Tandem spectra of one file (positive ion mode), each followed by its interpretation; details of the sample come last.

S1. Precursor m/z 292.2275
# very strong (over 70%)
292.227 [C18H30NO2+ precursor] 178.159 [C12H20N+]
# medium (10 to 30%)
179.162 149.119 144.080
# weak (up to 10%)
148.112 [C10H14N+] 147.055 136.040 135.104 103.054 [C8H7+]
Assignment: Ion formula probably C18H30NO2+. Eluted at 740 s.

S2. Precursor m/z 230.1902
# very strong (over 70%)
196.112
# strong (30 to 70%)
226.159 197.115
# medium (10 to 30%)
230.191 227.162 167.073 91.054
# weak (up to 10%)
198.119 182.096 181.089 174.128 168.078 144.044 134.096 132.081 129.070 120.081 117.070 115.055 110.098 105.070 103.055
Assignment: Ion formula probably C16H24N+. This scan alone may not settle the call. Some main peaks are unassigned, so the spectrum may be mixed. Eluted at 738 s.

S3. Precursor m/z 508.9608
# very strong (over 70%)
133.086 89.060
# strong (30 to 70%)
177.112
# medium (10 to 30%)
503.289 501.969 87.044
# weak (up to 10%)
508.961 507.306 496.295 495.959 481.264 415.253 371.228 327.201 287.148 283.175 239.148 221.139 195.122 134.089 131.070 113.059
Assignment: Fragments with one fitting formula: 89.060 C4H9O2+, 87.044 C4H7O2+. Possible markers: 89.060 (polyethylene glycol unit). No formula scored well. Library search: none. Eluted at 727 s.

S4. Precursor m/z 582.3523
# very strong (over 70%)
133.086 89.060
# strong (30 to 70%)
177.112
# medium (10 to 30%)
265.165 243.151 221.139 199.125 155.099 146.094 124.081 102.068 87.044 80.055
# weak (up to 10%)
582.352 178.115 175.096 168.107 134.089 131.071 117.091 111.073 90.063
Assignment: Fragments with one fitting formula: 89.060 C4H9O2+, 87.044 C4H7O2+. Possible markers: 89.060 (polyethylene glycol unit). No formula scored well. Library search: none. Eluted at 721 s.

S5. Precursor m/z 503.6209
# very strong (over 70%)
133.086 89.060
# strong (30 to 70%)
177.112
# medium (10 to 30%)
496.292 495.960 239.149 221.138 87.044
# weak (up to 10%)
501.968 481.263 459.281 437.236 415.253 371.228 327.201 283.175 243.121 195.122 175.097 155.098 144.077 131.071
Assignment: Fragments with one fitting formula: 89.060 C4H9O2+, 87.044 C4H7O2+. Possible markers: 89.060 (polyethylene glycol unit). No formula scored well. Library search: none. Eluted at 730 s.

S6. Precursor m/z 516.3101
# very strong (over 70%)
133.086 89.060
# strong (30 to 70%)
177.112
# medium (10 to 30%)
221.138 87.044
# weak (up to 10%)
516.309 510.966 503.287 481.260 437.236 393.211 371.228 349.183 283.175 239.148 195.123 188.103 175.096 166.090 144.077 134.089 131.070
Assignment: Fragments with one fitting formula: 89.060 C4H9O2+, 87.044 C4H7O2+. Possible markers: 89.060 (polyethylene glycol unit). No formula scored well. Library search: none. Eluted at 733 s.

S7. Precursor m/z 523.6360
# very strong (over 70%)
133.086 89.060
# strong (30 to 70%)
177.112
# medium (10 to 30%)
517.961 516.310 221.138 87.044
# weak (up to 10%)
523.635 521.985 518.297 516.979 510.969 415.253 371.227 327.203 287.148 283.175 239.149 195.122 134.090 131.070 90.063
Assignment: Fragments with one fitting formula: 89.060 C4H9O2+, 87.044 C4H7O2+. Possible markers: 89.060 (polyethylene glycol unit). No formula scored well. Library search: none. Eluted at 732 s.

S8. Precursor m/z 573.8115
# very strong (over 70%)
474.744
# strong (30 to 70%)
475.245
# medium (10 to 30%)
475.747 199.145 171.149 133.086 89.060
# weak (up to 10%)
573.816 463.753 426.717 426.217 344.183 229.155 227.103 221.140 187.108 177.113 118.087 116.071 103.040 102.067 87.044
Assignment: Fragments with one fitting formula: 118.087 C5H12NO2+, 116.071 C5H10NO2+, 89.060 C4H9O2+. Possible markers: 89.060 (polyethylene glycol unit). No formula scored well. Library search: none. Eluted at 718 s.

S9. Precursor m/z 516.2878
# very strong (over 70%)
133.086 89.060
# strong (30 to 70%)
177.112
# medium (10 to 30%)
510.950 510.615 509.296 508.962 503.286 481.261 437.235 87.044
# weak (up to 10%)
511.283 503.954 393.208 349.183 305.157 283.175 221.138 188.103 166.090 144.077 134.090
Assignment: Fragments with one fitting formula: 89.060 C4H9O2+, 87.044 C4H7O2+. Possible markers: 89.060 (polyethylene glycol unit). No formula scored well. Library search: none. Eluted at 729 s.

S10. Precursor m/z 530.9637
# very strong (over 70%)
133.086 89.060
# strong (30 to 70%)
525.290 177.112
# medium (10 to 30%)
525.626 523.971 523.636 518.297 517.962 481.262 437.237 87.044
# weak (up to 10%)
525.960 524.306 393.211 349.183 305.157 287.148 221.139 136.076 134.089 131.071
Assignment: Fragments with one fitting formula: 89.060 C4H9O2+, 87.044 C4H7O2+. Possible markers: 89.060 (polyethylene glycol unit). No formula scored well. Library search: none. Eluted at 740 s.

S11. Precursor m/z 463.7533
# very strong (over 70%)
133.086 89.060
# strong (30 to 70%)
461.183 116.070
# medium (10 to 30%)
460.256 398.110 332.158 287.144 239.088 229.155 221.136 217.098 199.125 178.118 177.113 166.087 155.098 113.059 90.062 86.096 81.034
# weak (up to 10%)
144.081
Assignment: Fragments with one fitting formula: 116.070 C5H10NO2+, 89.060 C4H9O2+, 86.096 C5H12N+. Possible markers: 89.060 (polyethylene glycol unit), 86.096 (leucine or isoleucine immonium). No formula scored well. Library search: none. Eluted at 719 s.

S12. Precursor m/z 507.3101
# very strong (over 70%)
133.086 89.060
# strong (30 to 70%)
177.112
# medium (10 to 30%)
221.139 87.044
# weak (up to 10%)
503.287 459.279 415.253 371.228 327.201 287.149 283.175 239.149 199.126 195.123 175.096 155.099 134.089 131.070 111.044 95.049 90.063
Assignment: Fragments with one fitting formula: 89.060 C4H9O2+, 87.044 C4H7O2+. Possible markers: 89.060 (polyethylene glycol unit). No formula scored well. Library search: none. Eluted at 731 s.

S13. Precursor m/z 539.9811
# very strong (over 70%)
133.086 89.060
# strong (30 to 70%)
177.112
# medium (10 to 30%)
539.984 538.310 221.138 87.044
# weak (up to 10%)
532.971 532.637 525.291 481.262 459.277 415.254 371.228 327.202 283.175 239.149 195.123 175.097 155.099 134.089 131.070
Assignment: Fragments with one fitting formula: 89.060 C4H9O2+, 87.044 C4H7O2+. Possible markers: 89.060 (polyethylene glycol unit). No formula scored well. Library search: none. Eluted at 734 s.

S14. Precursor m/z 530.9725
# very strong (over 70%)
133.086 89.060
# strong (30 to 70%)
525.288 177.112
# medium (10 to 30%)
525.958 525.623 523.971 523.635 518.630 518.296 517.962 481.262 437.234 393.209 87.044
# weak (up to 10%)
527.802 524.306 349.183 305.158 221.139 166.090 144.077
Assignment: Fragments with one fitting formula: 89.060 C4H9O2+, 87.044 C4H7O2+. Possible markers: 89.060 (polyethylene glycol unit). No formula scored well. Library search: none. Eluted at 733 s.

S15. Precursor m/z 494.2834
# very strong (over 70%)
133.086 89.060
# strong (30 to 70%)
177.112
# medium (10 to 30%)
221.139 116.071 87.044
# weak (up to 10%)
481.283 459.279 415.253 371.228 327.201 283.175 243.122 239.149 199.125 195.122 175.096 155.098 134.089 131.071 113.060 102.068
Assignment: Fragments with one fitting formula: 116.071 C5H10NO2+, 89.060 C4H9O2+, 87.044 C4H7O2+. Possible markers: 89.060 (polyethylene glycol unit). No formula scored well. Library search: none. Eluted at 720 s.

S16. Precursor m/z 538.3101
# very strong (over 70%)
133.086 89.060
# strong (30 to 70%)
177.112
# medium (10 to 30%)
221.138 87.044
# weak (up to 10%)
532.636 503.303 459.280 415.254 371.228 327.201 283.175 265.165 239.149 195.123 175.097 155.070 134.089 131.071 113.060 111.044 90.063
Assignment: Fragments with one fitting formula: 89.060 C4H9O2+, 87.044 C4H7O2+. Possible markers: 89.060 (polyethylene glycol unit). Formula candidates: C25H49NO9P+ 0.12. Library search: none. Eluted at 734 s.

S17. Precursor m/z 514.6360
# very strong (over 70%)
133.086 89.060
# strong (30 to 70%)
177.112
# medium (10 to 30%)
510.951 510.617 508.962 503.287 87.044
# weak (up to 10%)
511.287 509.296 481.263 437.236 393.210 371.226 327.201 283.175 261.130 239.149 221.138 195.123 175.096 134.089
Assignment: Fragments with one fitting formula: 89.060 C4H9O2+, 87.044 C4H7O2+. Possible markers: 89.060 (polyethylene glycol unit). No formula scored well. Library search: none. Eluted at 730 s.

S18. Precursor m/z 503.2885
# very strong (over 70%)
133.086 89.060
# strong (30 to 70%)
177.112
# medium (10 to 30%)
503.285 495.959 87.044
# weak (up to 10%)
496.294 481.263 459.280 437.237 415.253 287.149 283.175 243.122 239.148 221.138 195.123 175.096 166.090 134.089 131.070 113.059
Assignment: Fragments with one fitting formula: 89.060 C4H9O2+, 87.044 C4H7O2+. Possible markers: 89.060 (polyethylene glycol unit). No formula scored well. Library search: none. Eluted at 725 s.

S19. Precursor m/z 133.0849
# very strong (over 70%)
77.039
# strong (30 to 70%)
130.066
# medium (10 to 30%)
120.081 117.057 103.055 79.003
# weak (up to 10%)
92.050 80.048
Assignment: No formula scored well. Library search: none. Eluted at 725 s.

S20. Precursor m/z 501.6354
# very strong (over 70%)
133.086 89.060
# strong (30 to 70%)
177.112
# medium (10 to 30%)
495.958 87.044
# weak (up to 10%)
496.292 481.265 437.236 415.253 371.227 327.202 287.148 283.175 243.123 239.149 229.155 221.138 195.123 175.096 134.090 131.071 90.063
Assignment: Fragments with one fitting formula: 89.060 C4H9O2+, 87.044 C4H7O2+. Possible markers: 89.060 (polyethylene glycol unit). No formula scored well. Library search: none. Eluted at 728 s.

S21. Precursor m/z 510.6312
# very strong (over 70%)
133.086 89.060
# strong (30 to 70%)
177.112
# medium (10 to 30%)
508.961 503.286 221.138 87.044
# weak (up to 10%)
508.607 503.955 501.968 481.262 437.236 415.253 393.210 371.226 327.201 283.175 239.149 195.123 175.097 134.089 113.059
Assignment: Fragments with one fitting formula: 89.060 C4H9O2+, 87.044 C4H7O2+. Possible markers: 89.060 (polyethylene glycol unit). No formula scored well. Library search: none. Eluted at 723 s.

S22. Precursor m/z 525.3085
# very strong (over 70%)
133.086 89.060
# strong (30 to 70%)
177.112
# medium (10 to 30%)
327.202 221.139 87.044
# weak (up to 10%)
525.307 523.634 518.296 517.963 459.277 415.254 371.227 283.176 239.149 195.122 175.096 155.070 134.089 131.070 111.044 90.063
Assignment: Fragments with one fitting formula: 89.060 C4H9O2+, 87.044 C4H7O2+. Possible markers: 89.060 (polyethylene glycol unit). No formula scored well. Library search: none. Eluted at 727 s.

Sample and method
Source: Xenorhabdus eapokensis
Mass spectrometer: impact
Material: bacterial culture extract
Extract: n-butanol extract of XAD-16 resin
Method: UPLC-ESI-qTOF Impact II, positive mode
Dataset: Xenorhabdus eapokensis
